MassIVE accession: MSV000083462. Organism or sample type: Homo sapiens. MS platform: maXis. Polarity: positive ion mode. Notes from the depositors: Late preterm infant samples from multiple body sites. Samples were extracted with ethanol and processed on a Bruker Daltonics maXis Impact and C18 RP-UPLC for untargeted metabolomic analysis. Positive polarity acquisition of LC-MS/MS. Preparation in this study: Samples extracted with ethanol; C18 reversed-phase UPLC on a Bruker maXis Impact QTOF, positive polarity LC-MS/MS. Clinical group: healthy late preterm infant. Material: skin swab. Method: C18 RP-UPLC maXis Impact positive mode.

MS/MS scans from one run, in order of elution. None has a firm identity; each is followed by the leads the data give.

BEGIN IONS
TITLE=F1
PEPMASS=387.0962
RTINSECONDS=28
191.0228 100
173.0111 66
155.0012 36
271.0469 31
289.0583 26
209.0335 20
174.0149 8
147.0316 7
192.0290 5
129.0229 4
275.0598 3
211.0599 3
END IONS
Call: Reads as metal adduct ion.

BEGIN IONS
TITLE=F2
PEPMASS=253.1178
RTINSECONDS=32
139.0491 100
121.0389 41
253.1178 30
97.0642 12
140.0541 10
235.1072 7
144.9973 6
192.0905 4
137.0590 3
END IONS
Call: Ion C12H17N2O4+, likely [M+H]+ of C12H16N2O4; structure open. A better scan would help confirm this.
Peak assignments: 97.0642: C6H9O+ (C6H8N2O3 lost) | 121.0389: C6H5N2O+ (C6H12O3 lost) | 139.0491: C6H7N2O2+ (C6H10O2 lost) | 235.1072: C12H15N2O3+ (H2O lost) | 253.1178: C12H17N2O4+ (precursor)

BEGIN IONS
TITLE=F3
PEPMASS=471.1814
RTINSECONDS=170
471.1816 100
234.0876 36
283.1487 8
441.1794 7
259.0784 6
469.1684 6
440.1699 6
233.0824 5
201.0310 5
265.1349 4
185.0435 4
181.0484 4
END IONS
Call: Ion C20H32NaO11+, likely [M+Na]+ of C20H32O11; structure open. A better scan would help confirm this.
Peak assignments: 185.0435: C8H9O5+ | 233.0824: C13H13O4+ | 283.1487: C13H24NaO5+ (C7H8O6 lost) | 471.1816: C20H32NaO11+ (precursor)
Ranked candidates for C20H32O11 [M+Na]+: COc1cc(OC(CO)COC2OC(CO)C(O)C(O)C2O)c(OC)cc1CCCO 0.21 | COc1cc(CCCO)cc(OC)c1OC(CO)COC1OC(CO)C(O)C(O)C1O (in silico) 0.14 | other 0.65

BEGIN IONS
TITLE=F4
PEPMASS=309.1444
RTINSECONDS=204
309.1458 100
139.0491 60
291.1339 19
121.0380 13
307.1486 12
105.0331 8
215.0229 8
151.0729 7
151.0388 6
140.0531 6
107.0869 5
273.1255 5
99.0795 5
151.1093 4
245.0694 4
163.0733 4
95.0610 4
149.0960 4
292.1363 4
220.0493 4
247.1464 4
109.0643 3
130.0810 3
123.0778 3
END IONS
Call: Ion C15H21N2O5+, likely [M+H]+ of C15H20N2O5; structure open.
Peak assignments: 95.0610: C5H7N2+ | 99.0795: C6H11O+ | 105.0331: C7H5O+ | 107.0869: C8H11+ | 109.0643: C7H9O+ | 121.0380: C6H5N2O+ (C9H16O4 lost) | 123.0778: C3H11N2O3+ (C12H10O2 lost) | 139.0491: C6H7N2O2+ (C9H14O3 lost) | 149.0960: C10H13O+ (C5H8N2O4 lost) | 151.0388: C8H7O3+ (C7H14N2O2 lost) | 151.0729: C9H11O2+ (C6H10N2O3 lost) | 151.1093: C10H15O+ (C5H6N2O4 lost) | 163.0733: C10H11O2+ (C5H10N2O3 lost) | 291.1339: C15H19N2O4+ (H2O lost) | 309.1458: C15H21N2O5+ (precursor)

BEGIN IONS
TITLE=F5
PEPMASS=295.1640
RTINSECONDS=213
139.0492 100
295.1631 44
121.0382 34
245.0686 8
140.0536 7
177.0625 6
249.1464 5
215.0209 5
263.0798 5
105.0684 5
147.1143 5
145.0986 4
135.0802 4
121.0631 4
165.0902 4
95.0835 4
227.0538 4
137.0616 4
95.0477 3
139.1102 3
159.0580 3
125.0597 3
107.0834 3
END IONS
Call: Ion C15H23N2O4+, likely [M+H]+ of C15H22N2O4; structure open. A better scan would help confirm this.
Peak assignments: 105.0684: C8H9+ (C7H14N2O4 lost) | 121.0382: C6H5N2O+ (C9H18O3 lost) | 121.0631: C8H9O+ (C7H14N2O3 lost) | 135.0802: C9H11O+ (C6H12N2O3 lost) | 139.0492: C6H7N2O2+ (C9H16O2 lost) | 147.1143: C11H15+ (C4H8N2O4 lost) | 165.0902: C10H13O2+ (C5H10N2O2 lost) | 295.1631: C15H23N2O4+ (precursor)

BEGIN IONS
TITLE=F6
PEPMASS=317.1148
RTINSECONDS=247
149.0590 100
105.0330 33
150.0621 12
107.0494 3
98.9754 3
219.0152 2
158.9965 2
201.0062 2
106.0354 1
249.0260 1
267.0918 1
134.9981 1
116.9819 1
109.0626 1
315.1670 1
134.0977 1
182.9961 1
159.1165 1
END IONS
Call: Ion C15H22ClO5+, likely [M+H]+ of C15H21ClO5; structure open. A better scan would help confirm this.
Peak assignments: 105.0330: C7H5O+ | 149.0590: C9H9O2+ (C6H13ClO3 lost)
Ranked candidates for C15H21ClO5 [M+H]+: 2-[2-[2-(2-chloroethoxy)ethoxy]ethoxy]ethyl benzoate, O=C(OCCOCCOCCOCCCl)c1ccccc1 (in silico) 0.10 | other 0.90

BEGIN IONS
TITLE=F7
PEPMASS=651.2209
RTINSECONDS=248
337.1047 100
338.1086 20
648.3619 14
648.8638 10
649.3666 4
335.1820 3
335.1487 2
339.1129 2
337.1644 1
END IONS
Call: Best ion formula, uncertain: C36H36NaO10+.

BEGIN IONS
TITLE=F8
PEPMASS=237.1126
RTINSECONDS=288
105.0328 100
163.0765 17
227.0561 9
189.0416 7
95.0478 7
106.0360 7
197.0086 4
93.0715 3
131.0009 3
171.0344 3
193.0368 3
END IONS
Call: Ion C13H17O4+, likely [M+H]+ of C13H16O4; structure open.
Peak assignments: 95.0478: C6H7O+ (C7H10O3 lost) | 105.0328: C7H5O+ (C6H12O3 lost) | 163.0765: C10H11O2+ (C3H6O2 lost)

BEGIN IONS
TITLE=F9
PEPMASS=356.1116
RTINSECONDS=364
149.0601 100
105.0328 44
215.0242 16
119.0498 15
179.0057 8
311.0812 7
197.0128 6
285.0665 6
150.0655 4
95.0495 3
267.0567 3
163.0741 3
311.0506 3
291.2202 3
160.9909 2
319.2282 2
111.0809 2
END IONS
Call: Ranked ion formulas (unconfirmed): C15H19FN3O4S+ (score 0.46, explains 94%). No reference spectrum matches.

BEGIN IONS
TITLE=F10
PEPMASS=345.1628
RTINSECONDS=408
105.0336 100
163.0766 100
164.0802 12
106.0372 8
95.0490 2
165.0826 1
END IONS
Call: Best ion formula, uncertain: C20H23O5+. The selected precursor is its M+2 isotope peak.

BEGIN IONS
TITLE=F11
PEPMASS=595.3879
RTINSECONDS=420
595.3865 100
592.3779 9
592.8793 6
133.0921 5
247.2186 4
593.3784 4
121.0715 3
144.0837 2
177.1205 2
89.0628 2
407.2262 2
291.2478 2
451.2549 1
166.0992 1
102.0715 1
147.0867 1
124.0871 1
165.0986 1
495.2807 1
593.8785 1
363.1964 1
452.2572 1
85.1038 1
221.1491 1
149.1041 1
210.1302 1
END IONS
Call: Best ion formula, uncertain: C31H56NaO9+. A better scan would help confirm this.

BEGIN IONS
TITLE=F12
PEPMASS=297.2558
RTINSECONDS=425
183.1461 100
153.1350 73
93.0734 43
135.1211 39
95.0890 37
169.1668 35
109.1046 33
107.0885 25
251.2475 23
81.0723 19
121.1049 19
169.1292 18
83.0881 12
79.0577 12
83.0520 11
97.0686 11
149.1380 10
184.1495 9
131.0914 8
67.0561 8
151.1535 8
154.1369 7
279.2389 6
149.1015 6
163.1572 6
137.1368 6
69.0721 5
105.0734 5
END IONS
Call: Mass differences fit CH2O2 to 251.2475. Small ions: 149.1380 C5H17N4O+. No confident formula. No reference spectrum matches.

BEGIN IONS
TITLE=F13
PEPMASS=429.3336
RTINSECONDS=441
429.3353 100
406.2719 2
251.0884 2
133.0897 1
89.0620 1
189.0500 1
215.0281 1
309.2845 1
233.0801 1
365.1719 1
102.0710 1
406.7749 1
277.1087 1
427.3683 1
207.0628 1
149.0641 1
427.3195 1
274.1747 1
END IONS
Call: Best ion formula, uncertain: C23H45N2O5+. Another ion of the same compound would help confirm this.

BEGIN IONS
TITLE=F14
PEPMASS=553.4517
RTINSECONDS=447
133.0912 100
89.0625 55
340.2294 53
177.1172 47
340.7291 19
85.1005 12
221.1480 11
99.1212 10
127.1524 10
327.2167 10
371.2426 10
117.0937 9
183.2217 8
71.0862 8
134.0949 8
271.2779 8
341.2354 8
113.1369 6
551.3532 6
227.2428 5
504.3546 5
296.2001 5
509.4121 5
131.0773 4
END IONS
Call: Small ions: 85.1005 C6H13+, 71.0862 C5H11+. No confident formula. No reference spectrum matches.

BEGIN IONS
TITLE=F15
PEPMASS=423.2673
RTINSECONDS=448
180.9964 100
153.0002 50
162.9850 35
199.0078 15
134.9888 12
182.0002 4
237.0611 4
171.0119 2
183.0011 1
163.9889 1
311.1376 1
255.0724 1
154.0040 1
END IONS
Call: Ranked ion formulas (unconfirmed): C23H39N2O3S+ (score 0.17, explains 89%). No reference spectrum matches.
